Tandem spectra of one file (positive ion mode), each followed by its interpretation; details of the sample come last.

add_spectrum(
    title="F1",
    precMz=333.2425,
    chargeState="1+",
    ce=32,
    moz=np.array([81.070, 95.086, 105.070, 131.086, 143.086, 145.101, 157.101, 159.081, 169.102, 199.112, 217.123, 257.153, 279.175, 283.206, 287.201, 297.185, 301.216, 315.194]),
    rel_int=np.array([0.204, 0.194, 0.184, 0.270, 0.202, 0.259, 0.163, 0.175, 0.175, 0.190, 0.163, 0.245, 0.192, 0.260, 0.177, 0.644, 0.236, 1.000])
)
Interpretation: Ion formula probably C21H33O3+. (p = 0.63) The spectrum may be mixed. Eluted at 10.0 min.
Peaks:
m/z 81.070 C6H9+
m/z 95.086 C7H11+
m/z 105.070 C8H9+
m/z 131.086 C10H11+
m/z 143.086 C11H11+ (C10H22O3 lost)
m/z 145.101 C11H13+ (C10H20O3 lost)
m/z 157.101 C12H13+ (C9H20O3 lost)
m/z 159.081 C11H11O+ (C10H22O2 lost)
m/z 169.102 C13H13+ (C8H20O3 lost)
m/z 217.123 C14H17O2+ (C7H16O lost)
m/z 283.206 C20H27O+ (CH6O2 lost)
m/z 287.201 C19H27O2+ (C2H6O lost)
m/z 301.216 C20H29O2+ (CH4O lost)

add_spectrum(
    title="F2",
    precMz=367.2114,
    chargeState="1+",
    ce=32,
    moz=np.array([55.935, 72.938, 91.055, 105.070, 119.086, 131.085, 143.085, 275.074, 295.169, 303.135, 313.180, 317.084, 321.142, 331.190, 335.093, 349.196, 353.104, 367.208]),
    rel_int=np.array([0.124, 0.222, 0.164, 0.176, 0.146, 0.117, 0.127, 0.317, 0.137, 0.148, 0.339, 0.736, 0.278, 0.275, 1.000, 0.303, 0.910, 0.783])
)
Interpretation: Precursor loses 2 H2O to 331.190, 3 H2O to 313.180. Small ions: 143.085 C11H11+, 131.085 C10H11+, 119.086 C9H11+, 105.070 C8H9+, 91.055 C7H7+. Commonly read as 91.055 (benzyl or tropylium), though other structures fit. Eluted at 10.1 min.

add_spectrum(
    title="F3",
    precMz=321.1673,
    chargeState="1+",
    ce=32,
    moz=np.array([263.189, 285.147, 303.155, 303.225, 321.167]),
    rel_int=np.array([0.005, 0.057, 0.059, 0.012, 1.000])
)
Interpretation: Ion formula probably C16H26NaO5+. Eluted at 10.0 min.

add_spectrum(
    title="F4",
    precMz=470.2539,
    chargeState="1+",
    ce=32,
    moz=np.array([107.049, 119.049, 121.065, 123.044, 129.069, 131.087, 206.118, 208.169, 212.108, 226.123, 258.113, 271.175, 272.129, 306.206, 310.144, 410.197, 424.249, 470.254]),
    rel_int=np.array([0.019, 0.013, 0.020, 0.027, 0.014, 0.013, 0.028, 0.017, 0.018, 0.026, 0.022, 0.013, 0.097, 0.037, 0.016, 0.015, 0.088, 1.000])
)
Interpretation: C27H36NO6+; most likely C27H35NO6 as [M+H]+. No structure assigned. (p = 0.86). Eluted at 10.0 min.
Peaks:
m/z 107.049 C7H7O+
m/z 119.049 C8H7O+
m/z 121.065 C8H9O+
m/z 123.044 C7H7O2+
m/z 129.069 C10H9+
m/z 131.087 C10H11+
m/z 206.118 C12H16NO2+
m/z 208.169 C13H22NO+
m/z 226.123 C15H16NO+
m/z 258.113 C15H16NO3+
m/z 272.129 C16H18NO3+ (C11H18O3 lost)
m/z 306.206 C18H28NO3+ (C9H8O3 lost)
m/z 310.144 C19H20NO3+ (C8H16O3 lost)
m/z 410.197 C24H28NO5+ (C3H8O lost)
m/z 424.249 C26H34NO4+ (CH2O2 lost)
m/z 470.254 C27H36NO6+ precursor

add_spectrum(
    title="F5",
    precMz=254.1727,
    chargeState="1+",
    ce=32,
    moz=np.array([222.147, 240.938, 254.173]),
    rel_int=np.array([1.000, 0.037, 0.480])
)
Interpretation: Ion formula probably C12H25NNaO3+. A better scan would help confirm this. (p = 0.82). Eluted at 10.0 min.
Peaks:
m/z 222.147 C11H21NNaO2+ (CH4O lost)
m/z 254.173 C12H25NNaO3+ precursor

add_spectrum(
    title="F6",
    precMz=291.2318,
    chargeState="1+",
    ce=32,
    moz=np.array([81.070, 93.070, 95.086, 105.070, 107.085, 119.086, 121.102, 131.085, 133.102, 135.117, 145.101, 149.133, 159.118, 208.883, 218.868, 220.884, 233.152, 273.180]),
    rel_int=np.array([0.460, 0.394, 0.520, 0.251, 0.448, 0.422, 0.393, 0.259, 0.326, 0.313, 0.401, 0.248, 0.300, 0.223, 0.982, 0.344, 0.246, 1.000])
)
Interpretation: Small ions: 149.133 C11H17+, 145.101 C11H13+, 135.117 C10H15+, 131.085 C10H11+, 121.102 C9H13+, 119.086 C9H11+, 107.085 C8H11+, 105.070 C8H9+, 95.086 C7H11+, 93.070 C7H9+, 81.070 C6H9+. Eluted at 10.0 min.

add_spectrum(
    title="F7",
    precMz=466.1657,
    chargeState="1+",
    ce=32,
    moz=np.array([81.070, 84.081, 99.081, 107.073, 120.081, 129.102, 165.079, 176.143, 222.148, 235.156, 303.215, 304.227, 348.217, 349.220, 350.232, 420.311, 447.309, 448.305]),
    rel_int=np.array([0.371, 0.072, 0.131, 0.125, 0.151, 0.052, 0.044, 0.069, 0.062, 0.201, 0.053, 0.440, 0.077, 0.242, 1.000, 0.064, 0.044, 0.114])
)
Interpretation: Small ions: 120.081 C8H10N+, 99.081 C6H11O+, 84.081 C5H10N+, 81.070 C6H9+. Commonly read as 120.081 (phenylalanine immonium), though other structures fit. The spectrum may be mixed. Eluted at 10.0 min.

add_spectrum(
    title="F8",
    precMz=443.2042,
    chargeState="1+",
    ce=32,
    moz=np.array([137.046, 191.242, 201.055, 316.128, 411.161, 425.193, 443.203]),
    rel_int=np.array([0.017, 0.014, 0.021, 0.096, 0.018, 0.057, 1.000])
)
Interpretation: Ion formula probably C23H32NaO7+. (p = 0.54). Eluted at 10.1 min.
Peaks:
m/z 201.055 C12H9O3+
m/z 316.128 C16H21NaO5+•
m/z 425.193 C23H30NaO6+ (H2O lost)
m/z 443.203 C23H32NaO7+ precursor

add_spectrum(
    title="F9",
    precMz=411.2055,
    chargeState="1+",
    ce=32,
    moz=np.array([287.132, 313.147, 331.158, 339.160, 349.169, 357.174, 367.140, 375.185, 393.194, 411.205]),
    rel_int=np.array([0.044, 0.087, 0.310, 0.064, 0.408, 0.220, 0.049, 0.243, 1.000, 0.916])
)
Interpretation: Precursor loses H2O to 393.194, 2 H2O to 375.185, 3 H2O to 357.174. Eluted at 10.0 min.

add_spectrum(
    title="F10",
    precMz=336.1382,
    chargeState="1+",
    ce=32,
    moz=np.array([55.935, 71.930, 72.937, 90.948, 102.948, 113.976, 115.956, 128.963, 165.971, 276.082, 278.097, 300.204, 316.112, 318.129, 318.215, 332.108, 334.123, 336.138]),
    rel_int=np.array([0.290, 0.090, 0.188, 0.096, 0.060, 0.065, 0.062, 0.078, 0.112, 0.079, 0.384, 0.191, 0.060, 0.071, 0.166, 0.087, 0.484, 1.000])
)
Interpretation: Likely iron adduct ion: FeC17H28O3+. (p = 0.90) The spectrum may be mixed. Eluted at 10.0 min.

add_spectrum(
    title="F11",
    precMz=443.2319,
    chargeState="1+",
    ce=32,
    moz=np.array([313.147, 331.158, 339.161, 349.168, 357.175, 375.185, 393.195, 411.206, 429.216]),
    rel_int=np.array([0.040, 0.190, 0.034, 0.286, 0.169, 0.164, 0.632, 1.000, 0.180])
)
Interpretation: Precursor loses CH4O to 411.206. Candidate ion formulas, none certain: C20H35N4O5S+ (score 0.16, explains 94%). Eluted at 10.0 min.

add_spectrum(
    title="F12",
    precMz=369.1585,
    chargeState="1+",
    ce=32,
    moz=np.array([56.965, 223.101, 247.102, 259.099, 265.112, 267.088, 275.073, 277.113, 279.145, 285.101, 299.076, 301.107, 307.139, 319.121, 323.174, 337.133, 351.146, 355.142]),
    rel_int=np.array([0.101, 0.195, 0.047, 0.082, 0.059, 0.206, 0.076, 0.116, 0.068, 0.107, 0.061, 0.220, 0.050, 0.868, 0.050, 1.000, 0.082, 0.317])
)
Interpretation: Precursor loses CH4O to 337.133, C6H10O4 to 223.101. Eluted at 10.1 min.

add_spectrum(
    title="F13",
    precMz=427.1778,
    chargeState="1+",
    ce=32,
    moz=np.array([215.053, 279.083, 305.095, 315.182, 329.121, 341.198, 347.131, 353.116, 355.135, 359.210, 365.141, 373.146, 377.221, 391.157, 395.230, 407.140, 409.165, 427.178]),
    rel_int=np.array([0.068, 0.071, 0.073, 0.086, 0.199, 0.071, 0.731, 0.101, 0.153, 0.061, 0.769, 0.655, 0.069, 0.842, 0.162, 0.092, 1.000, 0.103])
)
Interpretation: Precursor loses 2 H2O to 391.157, 3 H2O to 373.146. Eluted at 10.0 min.

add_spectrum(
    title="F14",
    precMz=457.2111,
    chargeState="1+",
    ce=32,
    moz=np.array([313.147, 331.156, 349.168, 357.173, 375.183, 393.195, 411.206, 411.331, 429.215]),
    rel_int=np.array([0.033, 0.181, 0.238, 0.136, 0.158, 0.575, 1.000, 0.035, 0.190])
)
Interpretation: Precursor loses CH2O2 to 411.206, CH2O2 + H2O to 393.195. Eluted at 10.0 min.

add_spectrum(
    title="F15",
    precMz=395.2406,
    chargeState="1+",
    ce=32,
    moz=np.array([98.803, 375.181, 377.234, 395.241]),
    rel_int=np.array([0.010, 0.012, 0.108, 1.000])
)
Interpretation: Composition C20H36NaO6+; not identified further. A better scan would help confirm this. Eluted at 10.1 min.

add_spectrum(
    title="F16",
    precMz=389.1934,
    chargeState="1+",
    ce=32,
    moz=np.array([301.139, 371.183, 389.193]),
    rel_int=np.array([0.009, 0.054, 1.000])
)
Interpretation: C20H30NaO6+; most likely C20H30O6 as [M+Na]+. No structure assigned. (p = 0.85). Eluted at 10.0 min.
Peaks:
m/z 371.183 C20H28NaO5+ (H2O lost)
m/z 389.193 C20H30NaO6+ precursor

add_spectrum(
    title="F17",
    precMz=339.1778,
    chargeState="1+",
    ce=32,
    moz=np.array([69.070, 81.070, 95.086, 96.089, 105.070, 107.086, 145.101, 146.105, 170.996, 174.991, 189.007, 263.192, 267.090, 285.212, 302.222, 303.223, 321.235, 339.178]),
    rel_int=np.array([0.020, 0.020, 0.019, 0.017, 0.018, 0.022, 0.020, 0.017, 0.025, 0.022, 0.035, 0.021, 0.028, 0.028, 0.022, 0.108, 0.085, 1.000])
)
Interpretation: Ion formula probably C16H28NaO6+. This spectrum alone may not be enough to confirm it. Eluted at 10.0 min.

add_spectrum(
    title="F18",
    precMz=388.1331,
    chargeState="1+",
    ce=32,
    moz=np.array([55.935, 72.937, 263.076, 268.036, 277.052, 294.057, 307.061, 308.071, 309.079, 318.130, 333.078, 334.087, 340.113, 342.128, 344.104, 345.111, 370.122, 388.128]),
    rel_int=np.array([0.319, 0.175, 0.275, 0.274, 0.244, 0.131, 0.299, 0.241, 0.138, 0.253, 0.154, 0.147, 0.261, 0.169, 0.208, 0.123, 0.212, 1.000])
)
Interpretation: Likely iron adduct ion: FeC17H31NO3Cl+. (p = 0.79). Eluted at 10.0 min.

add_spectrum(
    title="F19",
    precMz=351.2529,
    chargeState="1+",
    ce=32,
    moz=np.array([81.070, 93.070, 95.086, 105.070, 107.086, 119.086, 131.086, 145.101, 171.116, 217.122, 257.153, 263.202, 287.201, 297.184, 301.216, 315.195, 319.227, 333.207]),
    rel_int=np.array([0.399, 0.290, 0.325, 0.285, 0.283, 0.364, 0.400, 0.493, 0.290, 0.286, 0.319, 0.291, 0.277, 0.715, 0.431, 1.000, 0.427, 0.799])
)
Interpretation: Ion formula probably C21H35O4+. (p = 0.77) The spectrum may be mixed. Eluted at 10.0 min.
Peaks:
m/z 81.070 C6H9+
m/z 93.070 C7H9+
m/z 95.086 C7H11+
m/z 105.070 C8H9+
m/z 107.086 C8H11+
m/z 119.086 C9H11+
m/z 131.086 C10H11+
m/z 145.101 C11H13+
m/z 263.202 C17H27O2+ (C4H8O2 lost)
m/z 287.201 C19H27O2+ (C2H8O2 lost)
m/z 301.216 C20H29O2+ (CH6O2 lost)
m/z 319.227 C20H31O3+ (CH4O lost)

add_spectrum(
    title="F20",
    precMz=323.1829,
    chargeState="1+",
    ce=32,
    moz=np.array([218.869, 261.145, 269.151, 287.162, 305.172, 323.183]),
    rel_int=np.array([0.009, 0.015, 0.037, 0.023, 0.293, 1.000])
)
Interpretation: Ion formula probably C16H28NaO5+. (p = 0.66). Eluted at 10.0 min.
Peaks:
m/z 305.172 C16H26NaO4+ (H2O lost)
m/z 323.183 C16H28NaO5+ precursor
Structure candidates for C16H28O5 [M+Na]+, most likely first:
Tetranor-PGF1alpha, CCCCCC(O)C=CC1C(O)CC(O)C1CCC(=O)O 0.38
none of these 0.62

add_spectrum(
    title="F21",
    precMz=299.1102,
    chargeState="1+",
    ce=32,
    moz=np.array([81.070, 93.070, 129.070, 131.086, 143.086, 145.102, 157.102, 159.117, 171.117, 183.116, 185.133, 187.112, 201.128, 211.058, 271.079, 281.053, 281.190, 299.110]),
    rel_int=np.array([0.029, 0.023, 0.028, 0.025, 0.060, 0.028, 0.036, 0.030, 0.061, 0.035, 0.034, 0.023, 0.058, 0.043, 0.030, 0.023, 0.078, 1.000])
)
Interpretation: Ion formula probably C12H20NaO7+. (p = 0.88). Eluted at 10.0 min.
Peaks:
m/z 81.070 C6H9+
m/z 93.070 C7H9+
m/z 129.070 C10H9+ (C2H11NaO7 lost)
m/z 131.086 C10H11+ (C2H9NaO7 lost)
m/z 143.086 C11H11+ (CH9NaO7 lost)
m/z 145.102 C11H13+ (CH7NaO7 lost)
m/z 157.102 C12H13+ (H7NaO7 lost)
m/z 211.058 C8H12NaO5+ (C4H8O2 lost)
m/z 271.079 C10H16NaO7+ (C2H4 lost)
m/z 299.110 C12H20NaO7+ precursor

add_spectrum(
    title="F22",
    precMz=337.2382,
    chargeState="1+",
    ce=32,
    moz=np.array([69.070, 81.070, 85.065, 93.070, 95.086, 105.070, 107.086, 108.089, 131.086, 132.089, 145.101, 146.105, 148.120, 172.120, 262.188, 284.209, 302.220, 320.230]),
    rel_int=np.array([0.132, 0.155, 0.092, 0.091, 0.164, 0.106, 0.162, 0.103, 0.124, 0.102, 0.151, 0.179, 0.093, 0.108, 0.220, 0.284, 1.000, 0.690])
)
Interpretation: Ion formula probably C20H33O4+. This ion alone may not settle the call. Some main peaks are unassigned, so the spectrum may be mixed. Eluted at 10.0 min.

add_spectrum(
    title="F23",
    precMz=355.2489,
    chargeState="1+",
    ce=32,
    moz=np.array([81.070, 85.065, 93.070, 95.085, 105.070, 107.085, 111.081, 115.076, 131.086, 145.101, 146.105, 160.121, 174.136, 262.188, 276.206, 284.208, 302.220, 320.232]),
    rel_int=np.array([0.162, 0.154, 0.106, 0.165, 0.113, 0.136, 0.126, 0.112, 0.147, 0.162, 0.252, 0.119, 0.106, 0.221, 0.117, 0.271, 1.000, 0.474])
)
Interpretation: Ion formula probably C20H35O5+. A better scan would help confirm this. Eluted at 10.0 min.

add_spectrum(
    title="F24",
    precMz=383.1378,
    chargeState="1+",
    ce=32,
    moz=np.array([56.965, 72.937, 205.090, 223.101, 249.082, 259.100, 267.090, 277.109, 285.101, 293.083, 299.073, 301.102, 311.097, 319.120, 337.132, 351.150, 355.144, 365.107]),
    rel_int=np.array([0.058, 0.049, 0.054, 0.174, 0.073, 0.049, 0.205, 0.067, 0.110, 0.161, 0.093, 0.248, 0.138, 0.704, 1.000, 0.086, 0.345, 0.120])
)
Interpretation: Precursor loses CO to 355.144, CH2O2 to 337.132. Eluted at 10.1 min.

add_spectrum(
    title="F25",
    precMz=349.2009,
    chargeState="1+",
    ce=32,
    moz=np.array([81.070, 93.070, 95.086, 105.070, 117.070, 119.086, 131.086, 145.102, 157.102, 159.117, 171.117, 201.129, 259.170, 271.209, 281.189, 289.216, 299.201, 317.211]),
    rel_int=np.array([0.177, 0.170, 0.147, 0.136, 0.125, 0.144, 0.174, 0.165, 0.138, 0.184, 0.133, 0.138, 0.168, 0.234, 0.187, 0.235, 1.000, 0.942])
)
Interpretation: Composition C20H29O5+; not identified further. (p = 1.00) The spectrum may be mixed. Eluted at 10.0 min.
Peaks:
m/z 81.070 C6H9+
m/z 93.070 C7H9+
m/z 95.086 C7H11+
m/z 105.070 C8H9+
m/z 117.070 C9H9+
m/z 119.086 C9H11+
m/z 131.086 C10H11+
m/z 145.102 C11H13+
m/z 157.102 C12H13+ (C8H16O5 lost)
m/z 159.117 C12H15+ (C8H14O5 lost)
m/z 171.117 C13H15+ (C7H14O5 lost)
m/z 259.170 C17H23O2+ (C3H6O3 lost)

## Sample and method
Mass spectrometer: Thermo Q Exactive HF-X Orbitrap
Run type: pooled QC
Sample: chromatography: Reversed phase; Acquity UPLC HSS T3 C18 (100 x 2.1mm, 1.8um); material: Seminal plasma
Dataset: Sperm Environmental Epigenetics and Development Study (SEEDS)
